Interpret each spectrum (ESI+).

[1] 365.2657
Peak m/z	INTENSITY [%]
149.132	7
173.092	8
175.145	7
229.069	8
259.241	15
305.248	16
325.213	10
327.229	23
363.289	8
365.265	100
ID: Losses from the precursor: C2H4O2 to 305.248. No formula scored well. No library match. tR 8.3 min.

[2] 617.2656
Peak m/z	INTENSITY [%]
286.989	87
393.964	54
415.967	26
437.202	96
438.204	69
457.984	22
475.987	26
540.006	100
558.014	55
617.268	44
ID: Losses from the precursor: C6H12O6 to 437.202. No formula scored well. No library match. tR 6.3 min.

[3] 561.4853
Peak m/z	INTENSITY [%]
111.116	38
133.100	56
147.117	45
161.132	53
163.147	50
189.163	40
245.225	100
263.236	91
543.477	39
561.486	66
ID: Best ion formula, uncertain: C36H65O4+. A better scan would help confirm this. (p = 0.74). tR 8.2 min.
Peak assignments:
  561.486: C36H65O4+ precursor
  543.477: C36H63O3+ loss of H2O
  263.236: C18H31O+
  245.225: C18H29+
  189.163: C14H21+
  163.147: C12H19+
  161.132: C12H17+
  147.117: C11H15+
  133.100: C10H13+
  111.116: C8H15+

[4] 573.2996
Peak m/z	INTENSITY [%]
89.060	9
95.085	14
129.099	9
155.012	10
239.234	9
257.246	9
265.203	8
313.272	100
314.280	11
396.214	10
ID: Likely the lipid LPI 16:0 (C25H49O12P, [M+H]+). (p = 0.75). tR 6.2 min.
Peak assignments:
  313.272: C19H37O3+
  265.203: C13H29O5+
  257.246: C16H33O2+
  95.085: C7H11+
  89.060: C4H9O2+

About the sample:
Source given for the study: environmental samples
Acquired on: maXis
Preparation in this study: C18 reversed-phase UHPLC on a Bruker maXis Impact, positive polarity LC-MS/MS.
Material: bacterial isolate
Setting: cave
Dataset: Cave Bacteria Metabolic Profiling
Accession: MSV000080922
